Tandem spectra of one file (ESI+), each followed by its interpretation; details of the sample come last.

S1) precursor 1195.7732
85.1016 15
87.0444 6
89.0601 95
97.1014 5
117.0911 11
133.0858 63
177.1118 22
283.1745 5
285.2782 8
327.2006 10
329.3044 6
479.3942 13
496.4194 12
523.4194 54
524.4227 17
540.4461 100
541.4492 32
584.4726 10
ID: Fragments with one fitting formula: 117.0911 C6H13O2+, 89.0601 C4H9O2+, 87.0444 C4H7O2+, 85.1016 C6H13+. Commonly read as 89.0601 (polyethylene glycol unit), though other structures fit. RT = 360 s

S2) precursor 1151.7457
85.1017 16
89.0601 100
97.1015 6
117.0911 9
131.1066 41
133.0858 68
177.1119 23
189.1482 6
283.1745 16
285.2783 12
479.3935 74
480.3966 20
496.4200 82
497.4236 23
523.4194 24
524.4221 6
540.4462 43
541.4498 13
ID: Fragments with one fitting formula: 131.1066 C7H15O2+, 117.0911 C6H13O2+, 97.1015 C7H13+, 89.0601 C4H9O2+, 85.1017 C6H13+. Commonly read as 89.0601 (polyethylene glycol unit), though other structures fit. RT = 359 s

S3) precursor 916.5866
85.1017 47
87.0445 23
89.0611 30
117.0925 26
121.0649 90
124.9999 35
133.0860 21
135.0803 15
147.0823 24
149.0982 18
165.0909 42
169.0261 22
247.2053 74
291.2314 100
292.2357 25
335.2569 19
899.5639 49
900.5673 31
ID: Likely formula C48H83O13P ([M+NH4]+, ion C48H87NO13P+). (p = 0.78). RT = 412 s.
Possible structures for C48H83O13P [M+NH4]+ (probability): CCCCCCCCCc1ccc(OCCOCCOCCOCCOCCOP(=O)(O)OCCOCCOCCOCCOc2ccc(CCCCCCCCC)cc2)cc1 (in silico) 0.10; other 0.90

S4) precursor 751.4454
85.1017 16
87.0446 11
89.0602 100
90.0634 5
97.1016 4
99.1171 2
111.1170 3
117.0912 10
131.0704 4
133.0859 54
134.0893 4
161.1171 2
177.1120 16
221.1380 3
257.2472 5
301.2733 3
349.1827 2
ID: Main product ions: 177.1120 C8H17O4+, 89.0602 C4H9O2+. Tentatively CCCCCCCCCCCCOCCOCCOCCOCCOCCOCCOCCOCCOCCOCCOCCOS(=O)(=O)O or a related isomer (C34H70O15S, [M+H]+). (p = 0.51). RT = 326 s.
Possible structures for C34H70O15S [M+H]+ (probability): CCCCCCCCCCCCOCCOCCOCCOCCOCCOCCOCCOCCOCCOCCOCCOS(=O)(=O)O 0.38; other 0.62

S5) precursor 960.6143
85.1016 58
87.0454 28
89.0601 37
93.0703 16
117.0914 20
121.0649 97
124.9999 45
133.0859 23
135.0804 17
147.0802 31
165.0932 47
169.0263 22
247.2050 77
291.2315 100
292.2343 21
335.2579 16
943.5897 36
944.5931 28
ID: Losses from the precursor: NH3 to 943.5897. Fragments with one fitting formula: 135.0804 C9H11O+, 121.0649 C8H9O+, 117.0914 C6H13O2+, 93.0703 C7H9+, 89.0601 C4H9O2+, 85.1016 C6H13+. Commonly read as 89.0601 (polyethylene glycol unit), though other structures fit. RT = 423 s

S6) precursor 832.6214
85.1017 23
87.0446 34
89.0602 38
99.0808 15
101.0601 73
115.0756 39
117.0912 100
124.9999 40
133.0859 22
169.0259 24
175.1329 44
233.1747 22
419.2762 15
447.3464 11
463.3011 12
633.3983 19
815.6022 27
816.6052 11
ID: Fragments with one fitting formula: 117.0912 C6H13O2+, 115.0756 C6H11O2+, 101.0601 C5H9O2+, 99.0808 C6H11O+, 89.0602 C4H9O2+, 87.0446 C4H7O2+, 85.1017 C6H13+. Commonly read as 89.0602 (polyethylene glycol unit), though other structures fit. RT = 412 s

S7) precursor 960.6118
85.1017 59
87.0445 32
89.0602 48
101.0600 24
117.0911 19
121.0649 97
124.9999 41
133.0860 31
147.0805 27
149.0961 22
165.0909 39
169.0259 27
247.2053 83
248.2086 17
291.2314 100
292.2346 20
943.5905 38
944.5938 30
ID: Fragments with one fitting formula: 149.0961 C10H13O+, 121.0649 C8H9O+, 117.0911 C6H13O2+, 101.0600 C5H9O2+, 89.0602 C4H9O2+, 87.0445 C4H7O2+, 85.1017 C6H13+. Commonly read as 89.0602 (polyethylene glycol unit), though other structures fit. RT = 384 s

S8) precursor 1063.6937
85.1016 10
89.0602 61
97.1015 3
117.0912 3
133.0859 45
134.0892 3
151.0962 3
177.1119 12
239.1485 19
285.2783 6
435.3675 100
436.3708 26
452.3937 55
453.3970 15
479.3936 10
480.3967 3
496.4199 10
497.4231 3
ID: Fragments with one fitting formula: 89.0602 C4H9O2+, 85.1016 C6H13+. Commonly read as 89.0602 (polyethylene glycol unit), though other structures fit. RT = 356 s

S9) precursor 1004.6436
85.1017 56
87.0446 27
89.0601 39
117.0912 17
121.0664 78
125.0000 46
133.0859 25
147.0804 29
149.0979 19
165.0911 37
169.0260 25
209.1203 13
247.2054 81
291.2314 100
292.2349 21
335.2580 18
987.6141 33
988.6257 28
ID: Fragments with one fitting formula: 117.0912 C6H13O2+, 89.0601 C4H9O2+, 87.0446 C4H7O2+, 85.1017 C6H13+. Commonly read as 89.0601 (polyethylene glycol unit), though other structures fit. RT = 402 s

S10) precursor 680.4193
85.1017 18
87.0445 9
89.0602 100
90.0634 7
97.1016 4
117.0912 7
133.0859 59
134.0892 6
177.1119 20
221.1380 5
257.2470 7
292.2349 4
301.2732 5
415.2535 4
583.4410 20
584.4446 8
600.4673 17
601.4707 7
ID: Fragments with one fitting formula: 117.0912 C6H13O2+, 89.0602 C4H9O2+, 87.0445 C4H7O2+, 85.1017 C6H13+. Commonly read as 89.0602 (polyethylene glycol unit), though other structures fit. RT = 323 s

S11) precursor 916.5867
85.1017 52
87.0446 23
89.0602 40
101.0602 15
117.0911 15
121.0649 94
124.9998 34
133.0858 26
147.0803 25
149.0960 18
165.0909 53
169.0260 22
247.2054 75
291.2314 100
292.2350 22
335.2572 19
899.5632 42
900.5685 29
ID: Peaks explained: 899.5632 C48H84O13P+, 291.2314 C19H31O2+, 247.2054 C17H27O+, 165.0909 C10H13O2+, 121.0649 C8H9O+, 85.1017 C6H13+. Likely formula C48H83O13P ([M+NH4]+, ion C48H87NO13P+). (p = 0.78). RT = 374 s.
Possible structures for C48H83O13P [M+NH4]+ (probability): CCCCCCCCCc1ccc(OCCOCCOCCOCCOCCOP(=O)(O)OCCOCCOCCOCCOc2ccc(CCCCCCCCC)cc2)cc1 (in silico) 0.10; other 0.90

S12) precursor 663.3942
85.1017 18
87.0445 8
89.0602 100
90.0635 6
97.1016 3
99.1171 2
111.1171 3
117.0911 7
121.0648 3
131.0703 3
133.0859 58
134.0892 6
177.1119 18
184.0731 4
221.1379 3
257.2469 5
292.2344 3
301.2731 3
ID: Tentative composition C30H63O13S+. Another ion of the same compound would help confirm this. (p = 0.59). RT = 324 s

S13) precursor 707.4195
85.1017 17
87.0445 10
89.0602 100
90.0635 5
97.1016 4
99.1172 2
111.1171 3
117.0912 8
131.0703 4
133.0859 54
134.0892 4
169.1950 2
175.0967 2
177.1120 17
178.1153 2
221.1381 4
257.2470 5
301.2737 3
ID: Tentative formulas, best first: C35H63O14+ (89% of fragment height). Fragments with one fitting formula: 117.0912 C6H13O2+, 89.0602 C4H9O2+, 87.0445 C4H7O2+, 85.1017 C6H13+. Commonly read as 89.0602 (polyethylene glycol unit), though other structures fit. RT = 326 s

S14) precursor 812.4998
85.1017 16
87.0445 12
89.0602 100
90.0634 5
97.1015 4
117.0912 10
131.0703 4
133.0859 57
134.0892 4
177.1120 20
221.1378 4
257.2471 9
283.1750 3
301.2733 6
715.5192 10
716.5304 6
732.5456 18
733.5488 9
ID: Tentatively CCCCCCCCCCCCOCCOCCOCCOCCOCCOCCOCCOCCOCCOCCOCCOCCOS(=O)(=O)O or a related isomer (C36H74O16S, [M+NH4]+). (p = 0.54). RT = 327 s.
Possible structures for C36H74O16S [M+NH4]+ (probability): CCCCCCCCCCCCOCCOCCOCCOCCOCCOCCOCCOCCOCCOCCOCCOCCOS(=O)(=O)O 0.54; other 0.46

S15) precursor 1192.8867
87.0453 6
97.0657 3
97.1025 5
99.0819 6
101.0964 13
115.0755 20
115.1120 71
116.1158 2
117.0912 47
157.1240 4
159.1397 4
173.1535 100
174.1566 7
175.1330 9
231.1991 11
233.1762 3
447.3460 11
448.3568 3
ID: Fragments with one fitting formula: 117.0912 C6H13O2+, 115.1120 C7H15O+, 115.0755 C6H11O2+, 101.0964 C6H13O+. RT = 390 s

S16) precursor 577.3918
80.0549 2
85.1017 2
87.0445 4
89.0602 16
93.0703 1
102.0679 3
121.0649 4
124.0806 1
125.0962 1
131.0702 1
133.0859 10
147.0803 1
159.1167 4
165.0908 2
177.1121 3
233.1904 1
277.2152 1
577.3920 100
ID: Tentative formulas, best first: C30H57O10+ (92% of fragment height). Fragments with one fitting formula: 159.1167 C12H15+, 131.0702 C6H11O3+, 125.0962 C8H13O+, 121.0649 C8H9O+, 93.0703 C7H9+, 89.0602 C4H9O2+, 87.0445 C4H7O2+, 85.1017 C6H13+. Commonly read as 89.0602 (polyethylene glycol unit), though other structures fit. RT = 316 s

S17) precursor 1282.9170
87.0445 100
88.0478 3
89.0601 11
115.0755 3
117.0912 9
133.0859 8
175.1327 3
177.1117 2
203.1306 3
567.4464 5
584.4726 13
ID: Tentative composition C64H132NO23+. Another ion of the same compound would help confirm this. (p = 0.56). RT = 361 s

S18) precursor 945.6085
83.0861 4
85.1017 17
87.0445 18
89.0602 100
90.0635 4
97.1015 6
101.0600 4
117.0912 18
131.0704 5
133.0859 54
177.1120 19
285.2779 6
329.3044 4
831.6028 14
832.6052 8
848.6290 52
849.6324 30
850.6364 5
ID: Fragments with one fitting formula: 117.0912 C6H13O2+, 97.1015 C7H13+, 89.0602 C4H9O2+, 87.0445 C4H7O2+, 85.1017 C6H13+. Commonly read as 89.0602 (polyethylene glycol unit), though other structures fit. RT = 365 s

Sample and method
Listed for the study as a whole: Homo sapiens, environmental samples
Instrument: Orbitrap (Q-Exactive)
Study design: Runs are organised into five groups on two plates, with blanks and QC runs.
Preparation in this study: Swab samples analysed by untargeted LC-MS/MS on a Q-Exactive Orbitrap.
Material: swab
